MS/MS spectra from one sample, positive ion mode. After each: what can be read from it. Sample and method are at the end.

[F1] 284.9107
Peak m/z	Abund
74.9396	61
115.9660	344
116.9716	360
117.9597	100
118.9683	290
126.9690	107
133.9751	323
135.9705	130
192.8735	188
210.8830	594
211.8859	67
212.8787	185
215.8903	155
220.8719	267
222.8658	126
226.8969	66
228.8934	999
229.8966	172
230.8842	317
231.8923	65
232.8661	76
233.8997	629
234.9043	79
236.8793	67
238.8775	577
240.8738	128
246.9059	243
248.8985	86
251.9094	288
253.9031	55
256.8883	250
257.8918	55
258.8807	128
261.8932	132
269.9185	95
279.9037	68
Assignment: Reads as inorganic or metal-containing ion. It comes off at 10.2 min.

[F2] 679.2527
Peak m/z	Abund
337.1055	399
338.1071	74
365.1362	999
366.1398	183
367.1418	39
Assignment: Formula candidates: C40H39O10+ (score 0.18, explains 100%). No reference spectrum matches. It comes off at 10.8 min.

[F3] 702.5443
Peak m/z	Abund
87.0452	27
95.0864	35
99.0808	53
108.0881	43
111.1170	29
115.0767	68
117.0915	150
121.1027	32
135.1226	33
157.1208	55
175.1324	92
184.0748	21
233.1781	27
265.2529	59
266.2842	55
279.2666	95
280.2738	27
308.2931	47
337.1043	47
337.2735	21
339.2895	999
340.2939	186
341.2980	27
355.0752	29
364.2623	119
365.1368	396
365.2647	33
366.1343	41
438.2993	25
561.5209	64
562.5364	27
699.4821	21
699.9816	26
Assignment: Probably PE O-34:2, C39H76NO7P, as [M+H]+. It comes off at 9.7 min.
Peak formulas, by exact mass: 339.2895 C21H39O3+; 308.2931 C20H38NO+; 279.2666 C19H35O+; 266.2842 C18H36N+; 265.2529 C18H33O+; 175.1324 C9H19O3+; 157.1208 C9H17O2+; 117.0915 C6H13O2+; 115.0767 C6H11O2+; 99.0808 C6H11O+

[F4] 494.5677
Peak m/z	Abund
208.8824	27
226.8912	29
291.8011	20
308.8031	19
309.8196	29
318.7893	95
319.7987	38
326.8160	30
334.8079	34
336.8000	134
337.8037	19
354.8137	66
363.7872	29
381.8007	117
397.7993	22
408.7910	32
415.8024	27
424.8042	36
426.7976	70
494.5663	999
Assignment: Reads as inorganic or metal-containing ion. It comes off at 10.5 min.

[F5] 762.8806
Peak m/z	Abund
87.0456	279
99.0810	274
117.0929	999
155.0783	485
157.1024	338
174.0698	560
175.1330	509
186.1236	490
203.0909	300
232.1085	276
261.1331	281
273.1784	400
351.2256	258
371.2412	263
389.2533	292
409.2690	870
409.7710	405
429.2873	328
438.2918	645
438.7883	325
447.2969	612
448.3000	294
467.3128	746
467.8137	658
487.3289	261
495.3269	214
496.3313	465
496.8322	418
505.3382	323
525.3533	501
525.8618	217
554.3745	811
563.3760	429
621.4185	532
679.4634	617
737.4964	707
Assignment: Fragments with one fitting formula: 117.0929 C6H13O2+, 87.0456 C4H7O2+. No confident formula. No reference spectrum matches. It comes off at 10.7 min.

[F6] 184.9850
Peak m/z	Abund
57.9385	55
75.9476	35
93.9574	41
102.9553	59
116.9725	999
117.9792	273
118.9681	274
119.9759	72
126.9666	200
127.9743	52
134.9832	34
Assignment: Reads as inorganic or metal-containing ion. It comes off at 10.4 min.

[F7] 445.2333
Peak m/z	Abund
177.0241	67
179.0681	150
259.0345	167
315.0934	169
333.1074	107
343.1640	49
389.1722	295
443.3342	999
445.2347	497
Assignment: Best ion formula, uncertain: C20H39NaO7P+. It comes off at 10.6 min.

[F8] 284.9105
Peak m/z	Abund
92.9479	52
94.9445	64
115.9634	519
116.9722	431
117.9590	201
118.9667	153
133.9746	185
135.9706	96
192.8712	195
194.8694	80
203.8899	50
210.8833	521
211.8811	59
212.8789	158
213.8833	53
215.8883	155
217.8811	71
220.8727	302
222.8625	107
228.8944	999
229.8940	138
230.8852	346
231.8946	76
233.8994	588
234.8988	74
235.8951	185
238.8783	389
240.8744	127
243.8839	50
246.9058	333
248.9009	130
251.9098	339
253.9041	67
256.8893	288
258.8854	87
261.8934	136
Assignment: Reads as inorganic or metal-containing ion. It comes off at 10.6 min.

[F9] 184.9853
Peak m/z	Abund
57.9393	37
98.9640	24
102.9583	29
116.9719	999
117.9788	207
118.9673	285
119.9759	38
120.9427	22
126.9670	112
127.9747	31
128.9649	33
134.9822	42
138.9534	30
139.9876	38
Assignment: Reads as inorganic or metal-containing ion. It comes off at 10.7 min.

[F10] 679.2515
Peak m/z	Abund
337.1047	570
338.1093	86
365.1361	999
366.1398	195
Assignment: Formula candidates: C40H39O10+ (score 0.11, explains 92%). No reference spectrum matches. It comes off at 10.3 min.

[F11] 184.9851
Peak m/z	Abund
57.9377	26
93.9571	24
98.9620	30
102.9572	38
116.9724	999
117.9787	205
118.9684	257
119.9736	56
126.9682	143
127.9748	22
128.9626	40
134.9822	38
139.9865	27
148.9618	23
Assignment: Reads as inorganic or metal-containing ion. It comes off at 11.3 min.

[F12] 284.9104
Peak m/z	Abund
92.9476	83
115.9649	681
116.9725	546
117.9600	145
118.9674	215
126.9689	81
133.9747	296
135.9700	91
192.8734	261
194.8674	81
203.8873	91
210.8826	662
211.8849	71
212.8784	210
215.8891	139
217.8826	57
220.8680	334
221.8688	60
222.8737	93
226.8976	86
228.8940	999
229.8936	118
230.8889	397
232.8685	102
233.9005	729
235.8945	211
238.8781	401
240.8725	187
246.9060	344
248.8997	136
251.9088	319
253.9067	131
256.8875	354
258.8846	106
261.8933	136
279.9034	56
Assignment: Reads as inorganic or metal-containing ion. It comes off at 11.1 min.

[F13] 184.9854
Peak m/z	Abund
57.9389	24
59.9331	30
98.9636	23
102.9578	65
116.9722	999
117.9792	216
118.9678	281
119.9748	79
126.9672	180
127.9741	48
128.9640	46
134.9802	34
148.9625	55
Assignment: Reads as inorganic or metal-containing ion. It comes off at 10.5 min.

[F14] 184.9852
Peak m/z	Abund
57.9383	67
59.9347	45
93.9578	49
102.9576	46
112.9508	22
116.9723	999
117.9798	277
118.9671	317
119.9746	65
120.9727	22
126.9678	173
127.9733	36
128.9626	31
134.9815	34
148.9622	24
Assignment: Reads as inorganic or metal-containing ion. It comes off at 10.8 min.

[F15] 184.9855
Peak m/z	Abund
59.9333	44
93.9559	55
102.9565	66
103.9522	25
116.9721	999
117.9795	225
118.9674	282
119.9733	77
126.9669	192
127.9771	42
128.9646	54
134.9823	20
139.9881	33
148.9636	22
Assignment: Reads as inorganic or metal-containing ion. It comes off at 10.7 min.

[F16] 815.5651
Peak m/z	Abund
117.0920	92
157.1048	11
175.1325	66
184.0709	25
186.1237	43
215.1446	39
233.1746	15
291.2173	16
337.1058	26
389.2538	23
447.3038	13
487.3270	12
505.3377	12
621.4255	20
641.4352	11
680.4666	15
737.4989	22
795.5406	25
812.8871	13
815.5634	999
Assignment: Best ion formula, uncertain: C46H81NaO8P+. This ion alone may not settle the call. It comes off at 9.8 min.
Peak formulas, by exact mass: 815.5634 C46H81NaO8P+ (precursor); 505.3377 C28H51NaO4P+; 291.2173 C15H31O5+; 233.1746 C12H25O4+; 215.1446 C15H19O+; 175.1325 C9H19O3+; 117.0920 C6H13O2+

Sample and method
Instrument: maXis
This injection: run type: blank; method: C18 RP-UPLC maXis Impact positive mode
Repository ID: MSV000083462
